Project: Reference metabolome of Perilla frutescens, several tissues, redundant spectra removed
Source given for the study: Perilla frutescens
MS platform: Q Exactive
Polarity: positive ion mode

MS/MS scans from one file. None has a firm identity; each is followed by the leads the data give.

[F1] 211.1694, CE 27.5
(95.086;100.0) [C7H11+]|(135.117;97.5) [C10H15+ loss of C3H8O2]|(109.102;91.7) [C8H13+]|(107.086;89.9) [C8H11+]|(81.071;85.8) [C6H9+]|(163.148;85.3) [C12H19+ loss of CH4O2]|(93.070;71.8) [C7H9+]|(119.086;66.4)|(67.055;60.3) [C5H7+]|(95.050;59.7) [C6H7O+]|(133.102;53.4) [C10H13+ loss of C3H10O2]|(105.070;44.6) [C8H9+]|(175.149;43.2) [C13H19+ loss of 2 H2O]|(211.170;42.6) [precursor]
Which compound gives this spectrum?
C13H23O2+; most likely C13H22O2 as [M+H]+. No structure assigned. (p = 0.79)

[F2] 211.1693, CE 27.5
(163.148;100.0) [C12H19+ loss of CH4O2]|(135.117;82.4) [C10H15+ loss of C3H8O2]|(107.086;77.6) [C8H11+]|(95.086;74.1) [C7H11+]|(81.071;57.3) [C6H9+]|(93.070;54.8) [C7H9+]|(109.102;52.4) [C8H13+]|(119.086;48.9)|(175.148;41.9) [C13H19+ loss of 2 H2O]|(211.169;40.2) [precursor]|(133.101;38.5) [C10H13+ loss of C3H10O2]|(99.081;34.3) [C6H11O+]|(67.055;31.6) [C5H7+]|(193.159;27.4) [C13H21O+ loss of H2O]
Annotation?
C13H23O2+; most likely C13H22O2 as [M+H]+. No structure assigned. (p = 0.80)

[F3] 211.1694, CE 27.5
(95.086;100.0) [C7H11+]|(135.117;94.1) [C10H15+ loss of C3H8O2]|(107.086;84.4) [C8H11+]|(119.086;83.7)|(81.071;70.3) [C6H9+]|(93.071;67.8) [C7H9+]|(175.148;65.5) [C13H19+ loss of 2 H2O]|(109.102;61.8) [C8H13+]|(155.107;54.9) [C9H15O2+ loss of C4H8]|(133.101;52.8) [C10H13+ loss of C3H10O2]|(67.055;39.9) [C5H7+]|(105.070;39.9) [C8H9+]|(163.148;39.9) [C12H19+ loss of CH4O2]|(125.096;39.0) [C8H13O+ loss of C5H10O]
Identity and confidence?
C13H23O2+; most likely C13H22O2 as [M+H]+. No structure assigned. (p = 0.79)

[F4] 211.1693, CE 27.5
(163.148;100.0) [C12H19+ loss of CH4O2]|(135.117;98.8) [C10H15+ loss of C3H8O2]|(107.086;81.0) [C8H11+]|(95.086;80.4) [C7H11+]|(93.071;65.1) [C7H9+]|(81.071;64.9) [C6H9+]|(109.102;56.2) [C8H13+]|(119.086;54.5)|(133.101;50.9) [C10H13+ loss of C3H10O2]|(175.148;50.2) [C13H19+ loss of 2 H2O]|(211.169;44.2) [precursor]|(99.081;44.0) [C6H11O+]|(67.055;35.9) [C5H7+]|(55.055;29.0) [C4H7+]
Best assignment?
C13H23O2+; most likely C13H22O2 as [M+H]+. No structure assigned. (p = 0.80)

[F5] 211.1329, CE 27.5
(81.071;100.0) [C6H9+]|(105.070;96.5) [C8H9+]|(93.070;91.0) [C7H9+]|(147.117;81.5) [C11H15+ loss of CH2O2 + H2O]|(107.086;72.1) [C8H11+]|(95.086;69.1) [C7H11+]|(97.065;66.5) [C6H9O+]|(133.101;64.5) [C10H13+ loss of C2H6O3]|(95.050;49.5) [C6H7O+]|(69.071;47.2) [C5H9+]|(111.081;46.4) [C7H11O+]|(119.086;46.3) [C9H11+ loss of C3H8O3]|(169.122;44.5) [C10H17O2+ loss of C2H2O]|(123.117;41.5) [C9H15+ loss of C3H4O3]
Annotation?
A weak lead: FA 12:2;O2, C12H20O4, [M+H-H2O]+. (p = 0.56)

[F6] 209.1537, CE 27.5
(133.101;100.0) [C10H13+ loss of C3H8O2]|(137.096;83.8) [C9H13O+ loss of C4H8O]|(149.060;68.4)|(95.086;63.5) [C7H11+]|(107.086;60.3) [C8H11+]|(106.042;59.0) [C7H6O+•]|(121.065;58.3) [C8H9O+ loss of C5H12O]|(81.071;48.3) [C6H9+]|(93.071;47.2) [C7H9+]|(91.055;46.9) [C7H7+]|(149.133;41.4) [C11H17+ loss of C2H4O2]|(209.153;34.5) [precursor]|(79.055;30.5) [C6H7+]|(121.101;30.2) [C9H13+ loss of C4H8O2]
What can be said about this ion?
Ion formula probably C13H21O2+. This spectrum alone may not be enough to confirm it. (p = 0.66)

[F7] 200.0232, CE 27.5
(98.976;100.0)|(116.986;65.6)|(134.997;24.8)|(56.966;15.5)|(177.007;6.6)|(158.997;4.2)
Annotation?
Probably not a sample metabolite as such: calcium adduct ion, CaC6H10NO4+. (p = 0.69)

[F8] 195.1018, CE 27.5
(177.055;100.0)|(135.081;97.2) [C9H11O+ loss of C2H4O2]|(93.071;95.2) [C7H9+]|(195.102;91.6) [precursor]|(149.096;91.1) [C10H13O+ loss of CH2O2]|(145.029;89.9)|(107.086;76.8) [C8H11+ loss of C3H4O3]|(79.055;67.6) [C6H7+]|(117.034;46.8) [C8H5O+ loss of C3H10O2]|(117.070;41.2) [C9H9+ loss of C2H6O3]|(131.086;39.9) [C10H11+ loss of CH2O2 + H2O]|(121.065;38.9) [C8H9O+ loss of C3H6O2]|(107.050;35.2) [C7H7O+ loss of C4H8O2]|(91.055;33.4) [C7H7+]
Best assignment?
Composition C11H15O3+; not identified further. (p = 1.00)

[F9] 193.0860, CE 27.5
(55.019;100.0) [C3H3O+]|(193.086;72.1) [precursor]|(133.065;50.5) [C9H9O+ loss of C2H4O2]|(161.060;44.8) [C10H9O2+ loss of CH4O]|(162.068;40.7) [C10H10O2+•]|(149.024;38.3) [C8H5O3+ loss of C3H8]|(175.075;35.7) [C11H11O2+ loss of H2O]|(165.091;24.9) [C10H13O2+ loss of CO]|(151.076;23.2) [C9H11O2+ loss of C2H2O]|(105.070;22.2) [C8H9+ loss of C3H4O3]|(147.044;21.0) [C9H7O2+ loss of C2H6O]|(150.068;20.4) [C9H10O2+•]|(160.052;19.6) [C10H8O2+•]|(103.055;18.0) [C8H7+ loss of C3H6O3]
What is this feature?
[M+H]+ of C11H12O3; best candidate, uncertain: 3,4-dimethoxy cinnamaldehyde, COc1ccc(C=CC=O)cc1OC. (p = 0.62).
Structure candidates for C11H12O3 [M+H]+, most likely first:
  3,4-dimethoxy cinnamaldehyde, COc1ccc(C=CC=O)cc1OC, p=0.62
  not listed, p=0.38

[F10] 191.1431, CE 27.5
(191.143;100.0) [precursor]|(147.044;14.8)|(176.120;14.6) [C12H16O+•]|(107.086;10.1) [C8H11+ loss of C5H8O]|(131.086;9.9) [C10H11+ loss of C3H8O]|(148.052;8.6)|(176.047;7.2)|(105.070;5.9) [C8H9+ loss of C5H10O]|(93.071;5.7) [C7H9+ loss of C6H10O]|(173.133;5.7) [C13H17+ loss of H2O]|(121.102;5.6) [C9H13+ loss of C4H6O]|(119.086;5.5) [C9H11+ loss of C4H8O]|(97.066;5.2) [C6H9O+ loss of C7H10]|(91.055;5.1) [C7H7+]
Identity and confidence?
C13H19O+; most likely C13H18O as [M+H]+. No structure assigned. (p = 0.85).
Structure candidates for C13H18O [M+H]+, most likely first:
  4-[(E)-but-2-enylidene]-3,5,5-trimethylcyclohex-2-en-1-one, CC=CC=C1C(C)=CC(=O)CC1(C)C, p=0.40
  1,4,4,7a-tetramethyl-1,4,5,7a-tetrahydro-2H-inden-2-one, CC1C(=O)C=C2C(C)(C)CC=CC21C, p=0.10
  Damascenone, CC=CC(=O)C1=C(C)C=CCC1(C)C, p=0.09
  1,3,4,5,6,7-hexamethylbicyclo[3.2.0]hepta-3,6-dien-2-one, CC1=C(C)C2(C)C(C)=C(C)C2(C)C1=O, p=0.06
  not listed, p=0.35

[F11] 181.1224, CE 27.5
(181.122;100.0) [precursor]|(135.117;40.4) [C10H15+ loss of CH2O2]|(107.086;34.1) [C8H11+ loss of C3H6O2]|(163.112;27.9) [C11H15O+ loss of H2O]|(163.039;26.5)|(121.102;18.0) [C9H13+ loss of C2H4O2]|(93.071;17.3) [C7H9+ loss of C4H8O2]|(95.086;13.2) [C7H11+ loss of C4H6O2]|(98.976;12.6)|(135.044;11.9)|(145.101;10.7) [C11H13+ loss of 2 H2O]|(116.986;9.4)|(79.055;8.1) [C6H7+]|(81.071;7.7) [C6H9+]
Identity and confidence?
Likely Dihydroactinidiolide, CC1(C)CCCC2(C)OC(=O)C=C12 (C11H16O2, [M+H]+). Likely class: Benzofurans. (p = 0.80).
Structure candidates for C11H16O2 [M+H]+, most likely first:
  Dihydroactinidiolide, CC1(C)CCCC2(C)OC(=O)C=C12, p=0.80
  not listed, p=0.20

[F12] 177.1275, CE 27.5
(177.128;100.0) [precursor]|(145.029;60.3)|(93.070;57.6) [C7H9+ loss of C5H8O]|(117.034;45.8)|(91.055;44.8) [C7H7+ loss of C5H10O]|(159.117;42.6) [C12H15+ loss of H2O]|(81.071;37.5) [C6H9+ loss of C6H8O]|(107.086;35.8) [C8H11+ loss of C4H6O]|(79.055;34.1) [C6H7+ loss of C6H10O]|(131.086;33.4) [C10H11+ loss of C2H6O]|(133.101;33.4) [C10H13+ loss of C2H4O]|(121.101;29.8) [C9H13+ loss of C3H4O]|(105.070;29.7) [C8H9+ loss of C4H8O]|(89.039;29.2) [C7H5+ loss of C5H12O]
What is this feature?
Composition C12H17O+; not identified further. (p = 1.00)

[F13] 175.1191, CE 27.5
(70.066;100.0) [C4H8N+]|(60.056;34.5)|(116.071;26.2) [C5H10NO2+ loss of CH5N3]|(56.966;26.1)|(175.119;19.5) [precursor]|(128.986;13.5)|(130.097;11.5) [C5H12N3O+ loss of CH3NO]|(110.976;11.3)|(158.092;6.9) [C6H12N3O2+ loss of NH3]|(133.034;6.8)|(119.019;6.7)|(84.082;6.2) [C5H10N+ loss of CH5N3O2]|(98.976;6.1)|(156.981;6.1)
Identity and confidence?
Likely Arginine, NC(N)=NCCCC(N)C(=O)O (C6H14N4O2, [M+H]+). Likely class: Carboxylic acids and derivatives. (p = 0.83).
Structure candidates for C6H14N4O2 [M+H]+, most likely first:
  Arginine, NC(N)=NCCCC(N)C(=O)O, p=0.83
  not listed, p=0.17

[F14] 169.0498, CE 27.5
(141.055;100.0) [C7H9O3+ loss of CO]|(169.050;49.5) [precursor]|(126.031;33.3) [C6H6O3+•]|(111.008;25.8) [C5H3O3+ loss of C3H6O]
Annotation?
[M+H]+ of C8H8O4; best candidate, uncertain: 2,6-Dimethoxyquinone, COC1=CC(=O)C=C(OC)C1=O. Likely class: Organooxygen compounds. (p = 0.58).
Structure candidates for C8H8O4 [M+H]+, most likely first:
  2,6-Dimethoxyquinone, COC1=CC(=O)C=C(OC)C1=O, p=0.58
  2,5-Dimethoxy-1,4-benzoquinone, COC1=CC(=O)C(OC)=CC1=O, p=0.14
  4,5-dimethoxycyclohexa-3,5-diene-1,2-dione, COC1=CC(=O)C(=O)C=C1OC, p=0.05
  3,5-dimethoxycyclohexa-3,5-diene-1,2-dione, COC1=CC(=O)C(=O)C(OC)=C1, p=0.04
  not listed, p=0.19

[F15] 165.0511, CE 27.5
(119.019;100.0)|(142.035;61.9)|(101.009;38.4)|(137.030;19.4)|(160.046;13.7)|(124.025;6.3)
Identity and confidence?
Probably not a sample metabolite as such: magnesium adduct ion, MgC6H9N2O2+. (p = 0.76)

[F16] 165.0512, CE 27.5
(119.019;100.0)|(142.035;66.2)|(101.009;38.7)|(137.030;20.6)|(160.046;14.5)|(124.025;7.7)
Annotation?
Probably not a sample metabolite as such: magnesium adduct ion, MgC6H9N2O2+. (p = 0.76)

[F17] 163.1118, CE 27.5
(163.112;100.0) [precursor]|(135.044;30.0)|(107.086;24.6) [C8H11+ loss of C3H4O]|(121.101;20.6) [C9H13+ loss of C2H2O]|(133.029;18.9)|(93.070;16.8) [C7H9+ loss of C4H6O]|(119.086;13.8) [C9H11+ loss of C2H4O]|(79.055;13.3) [C6H7+ loss of C5H8O]|(95.050;11.1) [C6H7O+ loss of C5H8]|(91.055;8.7) [C7H7+ loss of C4H8O]|(145.101;8.2) [C11H13+ loss of H2O]|(53.040;7.3) [C4H5+]|(105.070;6.7) [C8H9+ loss of C3H6O]|(121.065;6.3) [C8H9O+ loss of C3H6]
Which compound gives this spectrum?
Composition C11H15O+; not identified further. (p = 1.00)

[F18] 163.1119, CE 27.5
(163.112;100.0) [precursor]|(135.044;28.6)|(107.086;23.1) [C8H11+ loss of C3H4O]|(133.029;21.5)|(93.071;16.5) [C7H9+ loss of C4H6O]|(79.055;13.9) [C6H7+ loss of C5H8O]|(121.065;13.1) [C8H9O+ loss of C3H6]|(121.101;12.4) [C9H13+ loss of C2H2O]|(95.050;12.0) [C6H7O+ loss of C5H8]|(145.101;10.9) [C11H13+ loss of H2O]|(105.034;10.1) [C7H5O+ loss of C4H10]|(53.040;7.9) [C4H5+]|(91.055;7.4) [C7H7+ loss of C4H8O]|(69.071;7.1) [C5H9+ loss of C6H6O]
Best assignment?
Composition C11H15O+; not identified further. (p = 1.00)

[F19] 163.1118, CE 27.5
(163.112;100.0) [precursor]|(135.044;35.7)|(107.086;35.6) [C8H11+ loss of C3H4O]|(133.029;21.9)|(93.071;18.7) [C7H9+ loss of C4H6O]|(121.065;17.8) [C8H9O+ loss of C3H6]|(121.101;14.5) [C9H13+ loss of C2H2O]|(95.050;14.0) [C6H7O+ loss of C5H8]|(79.055;13.4) [C6H7+ loss of C5H8O]|(145.101;10.2) [C11H13+ loss of H2O]|(69.071;10.0) [C5H9+ loss of C6H6O]|(107.050;9.1) [C7H7O+ loss of C4H8]|(53.040;8.8) [C4H5+]|(91.055;8.8) [C7H7+ loss of C4H8O]
Best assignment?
Composition C11H15O+; not identified further. (p = 1.00)

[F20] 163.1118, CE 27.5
(131.049;100.0)|(103.055;96.0) [C8H7+ loss of C3H8O]|(163.112;85.5) [precursor]|(91.055;51.3) [C7H7+ loss of C4H8O]|(93.071;49.9) [C7H9+ loss of C4H6O]|(79.055;42.2) [C6H7+ loss of C5H8O]|(119.086;42.0) [C9H11+ loss of C2H4O]|(121.065;33.4) [C8H9O+ loss of C3H6]|(135.044;31.8)|(107.086;29.2) [C8H11+ loss of C3H4O]|(145.101;28.8) [C11H13+ loss of H2O]|(117.070;25.5) [C9H9+ loss of C2H6O]|(121.102;19.5) [C9H13+ loss of C2H2O]|(135.117;19.1) [C10H15+ loss of CO]
Which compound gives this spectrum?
Composition C11H15O+; not identified further. (p = 1.00)

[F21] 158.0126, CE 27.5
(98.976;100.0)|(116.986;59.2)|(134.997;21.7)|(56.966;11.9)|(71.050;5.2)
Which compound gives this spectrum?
Probably not a sample metabolite as such: calcium adduct ion, CaC4H8NO3+. (p = 0.91)

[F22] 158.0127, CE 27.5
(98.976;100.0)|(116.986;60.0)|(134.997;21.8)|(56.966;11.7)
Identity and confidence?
Probably not a sample metabolite as such: calcium adduct ion, CaC4H8NO3+. (p = 0.91)

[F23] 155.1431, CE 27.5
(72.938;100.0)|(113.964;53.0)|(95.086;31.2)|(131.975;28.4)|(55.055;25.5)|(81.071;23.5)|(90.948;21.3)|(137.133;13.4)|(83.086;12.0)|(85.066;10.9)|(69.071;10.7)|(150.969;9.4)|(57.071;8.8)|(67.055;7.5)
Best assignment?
C10H19O+; most likely C10H18O as [M+H]+. No structure assigned. Some main peaks are unassigned, so the spectrum may be mixed.

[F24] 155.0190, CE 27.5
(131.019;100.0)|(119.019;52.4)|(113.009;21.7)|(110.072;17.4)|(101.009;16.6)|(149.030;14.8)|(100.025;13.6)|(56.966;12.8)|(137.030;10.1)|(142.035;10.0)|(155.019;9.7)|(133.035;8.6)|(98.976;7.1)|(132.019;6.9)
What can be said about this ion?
Probably not a sample metabolite as such: magnesium adduct ion, MgC5H7O4+. (p = 0.57)

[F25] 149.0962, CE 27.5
(121.029;100.0)|(65.039;83.4) [C5H5+ loss of C5H8O]|(149.096;80.7) [precursor]|(91.055;55.7) [C7H7+ loss of C3H6O]|(93.071;54.2) [C7H9+ loss of C3H4O]|(105.070;52.5) [C8H9+ loss of C2H4O]|(79.055;51.0) [C6H7+ loss of C4H6O]|(107.086;46.4) [C8H11+ loss of C2H2O]|(93.034;26.8) [C6H5O+ loss of C4H8]|(121.101;26.7) [C9H13+ loss of CO]|(131.086;24.5) [C10H11+ loss of H2O]|(121.040;23.3)|(121.065;21.6) [C8H9O+ loss of C2H4]|(107.050;16.3) [C7H7O+ loss of C3H6]
Annotation?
Composition C10H13O+; not identified further. (p = 1.00)

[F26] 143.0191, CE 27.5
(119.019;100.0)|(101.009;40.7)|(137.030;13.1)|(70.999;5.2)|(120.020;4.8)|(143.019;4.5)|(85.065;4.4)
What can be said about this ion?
Probably not a sample metabolite as such: magnesium adduct ion, MgC4H7O4+. (p = 0.52)

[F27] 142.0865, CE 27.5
(124.076;100.0) [C7H10NO+ loss of H2O]|(106.066;42.0) [C7H8N+ loss of 2 H2O]|(71.050;38.1) [C4H7O+ loss of C3H5NO]|(142.087;20.3) [precursor]|(79.055;18.5) [C6H7+ loss of CH5NO2]|(72.045;14.8) [C3H6NO+ loss of C4H6O]|(96.081;8.4) [C6H10N+ loss of CH2O2]|(119.019;6.5)|(69.034;5.8) [C4H5O+ loss of C3H7NO]|(125.024;5.8)|(97.029;5.0) [C5H5O2+ loss of C2H7N]
Identity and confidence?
C7H12NO2+; most likely C7H11NO2 as [M+H]+. No structure assigned. (p = 0.75)

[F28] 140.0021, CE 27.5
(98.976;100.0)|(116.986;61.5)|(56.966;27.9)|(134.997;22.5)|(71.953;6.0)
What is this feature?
Likely inorganic or metal-containing ion. (p = 0.80)

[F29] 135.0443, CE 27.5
(89.039;100.0) [C7H5+ loss of CH2O2]|(135.044;60.9) [precursor]|(107.086;46.7)|(117.034;39.5) [C8H5O+ loss of H2O]|(107.050;36.8) [C7H7O+ loss of CO]|(79.055;31.7) [C6H7+ loss of C2O2]|(93.070;27.4)|(91.055;25.9) [C7H7+ loss of CO2]|(95.050;12.7)|(105.070;10.7)|(53.040;10.4) [C4H5+ loss of C4H2O2]|(119.086;6.2)|(55.055;4.5)|(63.024;4.1) [C5H3+ loss of C3H4O2]
Identity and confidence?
C8H7O2+; most likely C8H6O2 as [M+H]+. No structure assigned. (p = 0.82).
Structure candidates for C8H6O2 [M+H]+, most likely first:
  Phthalide, O=C1OCc2ccccc21, p=0.05
  cycloocta-2,5,7-triene-1,4-dione, O=c1ccccc(=O)cc1, p=0.05
  4H-1-benzofuran-2-one, O=C1C=C2CC=CC=C2O1, p=0.04
  Phthalaldehyde, O=Cc1ccccc1C=O, p=0.03
  not listed, p=0.83
